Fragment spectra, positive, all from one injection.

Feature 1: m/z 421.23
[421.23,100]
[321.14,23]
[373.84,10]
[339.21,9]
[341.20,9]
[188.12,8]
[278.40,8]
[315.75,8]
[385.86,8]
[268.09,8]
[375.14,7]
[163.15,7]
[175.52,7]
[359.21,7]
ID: Ion formula probably C18H39NaO7P+. This scan alone may not settle the call. Elutes at 15.1 min.

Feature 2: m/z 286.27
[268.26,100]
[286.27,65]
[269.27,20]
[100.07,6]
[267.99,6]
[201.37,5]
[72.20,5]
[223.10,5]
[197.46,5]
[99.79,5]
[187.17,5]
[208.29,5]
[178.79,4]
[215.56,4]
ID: The ion is C17H36NO2+. This scan alone may not settle the call. Estimated probability 0.93. Elutes at 11.5 min.

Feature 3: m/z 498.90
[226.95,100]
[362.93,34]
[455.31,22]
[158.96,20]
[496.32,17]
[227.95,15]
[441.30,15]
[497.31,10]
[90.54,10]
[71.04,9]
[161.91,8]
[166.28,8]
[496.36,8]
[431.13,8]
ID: Reads as inorganic or metal-containing ion. This scan alone may not settle the call. Estimated probability 0.69. Elutes at 20.1 min.

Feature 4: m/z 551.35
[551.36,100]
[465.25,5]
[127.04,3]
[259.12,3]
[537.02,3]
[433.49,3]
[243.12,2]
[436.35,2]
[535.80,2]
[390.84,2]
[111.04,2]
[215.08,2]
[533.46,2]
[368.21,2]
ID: Ion formula probably C29H52NaO8+. The call may need more than this one scan. Elutes at 15.9 min.

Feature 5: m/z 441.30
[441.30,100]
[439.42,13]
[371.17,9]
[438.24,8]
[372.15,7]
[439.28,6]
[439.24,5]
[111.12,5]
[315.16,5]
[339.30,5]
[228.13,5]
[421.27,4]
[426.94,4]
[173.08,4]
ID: Ion formula probably C26H42NaO4+. Possibly formed in the source. Elutes at 18.7 min.

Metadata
Acquired on: maXis
Run type: blank
Data set: Lichen isolates
